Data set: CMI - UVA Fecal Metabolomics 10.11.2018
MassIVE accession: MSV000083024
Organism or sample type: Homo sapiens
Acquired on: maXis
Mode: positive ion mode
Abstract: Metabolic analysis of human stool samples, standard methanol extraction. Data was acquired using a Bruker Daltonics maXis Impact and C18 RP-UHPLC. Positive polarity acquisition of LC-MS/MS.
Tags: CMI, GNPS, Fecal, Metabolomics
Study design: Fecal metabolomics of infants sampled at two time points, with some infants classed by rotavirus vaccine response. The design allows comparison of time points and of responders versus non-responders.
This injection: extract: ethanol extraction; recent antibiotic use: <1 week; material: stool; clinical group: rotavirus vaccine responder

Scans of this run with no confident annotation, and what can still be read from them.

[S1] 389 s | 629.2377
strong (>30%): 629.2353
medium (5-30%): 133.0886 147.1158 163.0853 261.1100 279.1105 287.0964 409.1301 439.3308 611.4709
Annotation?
Unassigned.

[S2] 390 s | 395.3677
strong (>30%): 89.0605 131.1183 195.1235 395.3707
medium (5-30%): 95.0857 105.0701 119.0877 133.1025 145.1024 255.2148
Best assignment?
Composition C29H47+; not identified further. This scan alone may not settle the call.

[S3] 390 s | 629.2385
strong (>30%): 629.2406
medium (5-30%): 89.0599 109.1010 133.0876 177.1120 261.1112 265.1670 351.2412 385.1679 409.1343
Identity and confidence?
Low-mass fragments fit 109.1010 C8H13+, 89.0599 C4H9O2+. Often a marker: 89.0599 (polyethylene glycol unit); isomers are possible.

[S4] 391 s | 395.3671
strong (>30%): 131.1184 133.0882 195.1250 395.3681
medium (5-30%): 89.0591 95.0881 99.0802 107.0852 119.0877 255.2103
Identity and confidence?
Best ion formula, uncertain: C29H47+. This scan alone may not settle the call. Some main peaks are unassigned, so the spectrum may be mixed.

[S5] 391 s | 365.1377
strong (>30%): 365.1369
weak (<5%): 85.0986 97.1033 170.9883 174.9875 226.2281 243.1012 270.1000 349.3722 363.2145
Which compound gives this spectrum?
Best ion formula, uncertain: C20H22NaO5+. This scan alone may not settle the call.

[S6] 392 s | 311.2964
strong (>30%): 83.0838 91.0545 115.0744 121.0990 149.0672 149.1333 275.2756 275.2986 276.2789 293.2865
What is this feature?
Best ion formula, uncertain: C20H39O2+.

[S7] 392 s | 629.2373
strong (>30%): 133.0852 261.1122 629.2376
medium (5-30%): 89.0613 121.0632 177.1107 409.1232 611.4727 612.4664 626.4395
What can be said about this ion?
Not annotated.

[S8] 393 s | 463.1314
strong (>30%): 223.0639 224.0670 225.0448 281.0557 299.0633 [C16H9F2N2O2+] 356.0722 [C20H13F3NS+] 460.3000
medium (5-30%): 226.0437 297.0910 [C21H13O2+] 300.0636
Identity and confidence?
Best ion formula, uncertain: C23H22F3N2O3S+. Confidence 0.82.

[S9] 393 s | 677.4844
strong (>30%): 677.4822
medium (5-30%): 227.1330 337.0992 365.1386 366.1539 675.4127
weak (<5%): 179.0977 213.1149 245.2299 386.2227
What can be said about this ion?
No annotation.

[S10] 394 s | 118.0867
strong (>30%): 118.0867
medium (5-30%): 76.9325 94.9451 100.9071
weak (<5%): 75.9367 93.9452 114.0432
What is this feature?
Composition C5H12NO2+; not identified further. This scan alone may not settle the call.

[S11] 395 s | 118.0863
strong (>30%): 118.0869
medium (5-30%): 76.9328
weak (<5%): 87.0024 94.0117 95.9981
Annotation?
Composition C5H12NO2+; not identified further. This scan alone may not settle the call.

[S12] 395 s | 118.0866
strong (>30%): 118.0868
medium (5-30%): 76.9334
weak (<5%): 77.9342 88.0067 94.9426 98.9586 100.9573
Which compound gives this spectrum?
Best ion formula, uncertain: C5H12NO2+. This scan alone may not settle the call.

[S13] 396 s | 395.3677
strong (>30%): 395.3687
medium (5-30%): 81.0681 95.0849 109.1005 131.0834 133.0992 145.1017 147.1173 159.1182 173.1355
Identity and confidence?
Composition C29H47+; not identified further. This scan alone may not settle the call.

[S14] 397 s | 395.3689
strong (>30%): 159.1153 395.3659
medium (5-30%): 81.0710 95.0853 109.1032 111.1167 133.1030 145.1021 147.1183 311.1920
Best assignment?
Low-mass fragments fit 145.1021 C11H13+, 111.1167 C8H15+, 95.0853 C7H11+.

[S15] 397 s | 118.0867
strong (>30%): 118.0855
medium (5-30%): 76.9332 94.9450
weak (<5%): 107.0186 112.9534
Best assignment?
Composition C5H12NO2+; not identified further.

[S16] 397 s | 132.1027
strong (>30%): 86.0961 [C5H12N+]
medium (5-30%): 106.0137 115.9677 120.0255 132.1016 [C6H14NO2+ (precursor)]
weak (<5%): 84.9955 86.0308 87.0978 117.9448 119.0234
Annotation?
Likely formula C6H13NO2 ([M+H]+, ion C6H14NO2+). Class: Carboxylic acids and derivatives. This scan alone may not settle the call. Confidence 0.93.
Possible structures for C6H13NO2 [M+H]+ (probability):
- Leucine, CC(C)CC(N)C(=O)O (47%)
- Isoleucine, CCC(C)C(N)C(=O)O (6%)
- other (47%)

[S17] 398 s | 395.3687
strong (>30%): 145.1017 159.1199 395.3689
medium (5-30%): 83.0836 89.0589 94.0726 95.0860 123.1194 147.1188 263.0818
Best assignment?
Best ion formula, uncertain: C29H47+. Some main peaks are unassigned, so the spectrum may be mixed.

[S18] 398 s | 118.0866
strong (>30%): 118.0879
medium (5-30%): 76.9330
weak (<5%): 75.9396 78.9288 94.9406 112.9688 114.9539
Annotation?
Composition C5H12NO2+; not identified further. This scan alone may not settle the call.

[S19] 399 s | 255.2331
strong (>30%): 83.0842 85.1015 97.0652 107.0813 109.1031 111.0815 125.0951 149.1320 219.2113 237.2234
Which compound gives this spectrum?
Composition C16H31O2+; not identified further.

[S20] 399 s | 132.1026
strong (>30%): 86.0968 [C5H12N+]
medium (5-30%): 78.9972 88.0015 99.0055 106.0152 107.0142 109.0193 116.9695 127.1171 132.1013 [C6H14NO2+ (precursor)]
Best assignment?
Likely formula C6H13NO2 ([M+H]+, ion C6H14NO2+). Confidence 0.89.
Possible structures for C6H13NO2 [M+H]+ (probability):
- Leucine, CC(C)CC(N)C(=O)O (9%)
- Isoleucine, CCC(C)C(N)C(=O)O (6%)
- other (85%)

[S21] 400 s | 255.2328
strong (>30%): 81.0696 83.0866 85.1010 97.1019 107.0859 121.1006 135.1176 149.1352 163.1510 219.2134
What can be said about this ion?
Composition C16H31O2+; not identified further. This scan alone may not settle the call.

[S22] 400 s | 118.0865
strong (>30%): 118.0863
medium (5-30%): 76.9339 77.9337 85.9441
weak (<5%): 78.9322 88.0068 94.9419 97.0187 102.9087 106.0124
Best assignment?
Best ion formula, uncertain: C5H12NO2+.

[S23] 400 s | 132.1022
strong (>30%): 86.0966 [C5H12N+]
medium (5-30%): 115.9621 132.1013 [C6H14NO2+ (precursor)]
weak (<5%): 87.0987 88.0030 98.9558 106.0143 116.9690
Best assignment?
Tentatively Leucine, CC(C)CC(N)C(=O)O or a related isomer (C6H13NO2, [M+H]+). Confidence 0.53.
Possible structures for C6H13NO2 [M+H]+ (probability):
- Leucine, CC(C)CC(N)C(=O)O (53%)
- Isoleucine, CCC(C)C(N)C(=O)O (7%)
- other (40%)

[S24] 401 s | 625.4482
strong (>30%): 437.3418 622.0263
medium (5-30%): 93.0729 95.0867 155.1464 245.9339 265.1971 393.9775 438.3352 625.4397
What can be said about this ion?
Best ion formula, uncertain: C39H61O6+.

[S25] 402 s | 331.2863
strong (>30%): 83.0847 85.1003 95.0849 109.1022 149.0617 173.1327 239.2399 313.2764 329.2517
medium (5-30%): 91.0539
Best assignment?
Composition C19H39O4+; not identified further.

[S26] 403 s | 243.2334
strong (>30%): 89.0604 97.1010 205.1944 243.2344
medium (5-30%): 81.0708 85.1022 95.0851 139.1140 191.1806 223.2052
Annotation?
Low-mass fragments fit 97.1010 C7H13+, 89.0604 C4H9O2+. Often a marker: 89.0604 (polyethylene glycol unit); isomers are possible.

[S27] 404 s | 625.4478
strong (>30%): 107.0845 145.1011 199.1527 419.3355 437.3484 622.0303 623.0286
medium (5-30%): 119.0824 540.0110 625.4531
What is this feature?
Low-mass fragments fit 145.1011 C11H13+, 119.0824 C4H11N2O2+.

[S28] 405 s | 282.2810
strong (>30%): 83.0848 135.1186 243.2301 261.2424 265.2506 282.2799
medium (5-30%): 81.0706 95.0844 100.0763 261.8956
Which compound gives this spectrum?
Composition C18H36NO+; not identified further. This scan alone may not settle the call.

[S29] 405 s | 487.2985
strong (>30%): 263.0496 319.1104 [C17H20O4P+] 375.1738 [C21H28O4P+] 431.2350 [C25H36O4P+]
medium (5-30%): 81.0700 [C6H9+] 151.1434 245.1423 376.1768 432.2337 485.3469
Annotation?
Best ion formula, uncertain: C29H44O4P+. This scan alone may not settle the call. Confidence 0.89.
Possible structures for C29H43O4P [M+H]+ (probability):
- CC(C)(C)c1cc2c(c(C(C)(C)C)c1)OP(=O)(O)Oc1c(cc(C(C)(C)C)cc1C(C)(C)C)C2 (30%)
- other (70%)

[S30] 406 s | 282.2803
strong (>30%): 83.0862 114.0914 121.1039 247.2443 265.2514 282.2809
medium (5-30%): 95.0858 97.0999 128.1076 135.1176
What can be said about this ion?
Composition C18H36NO+; not identified further.
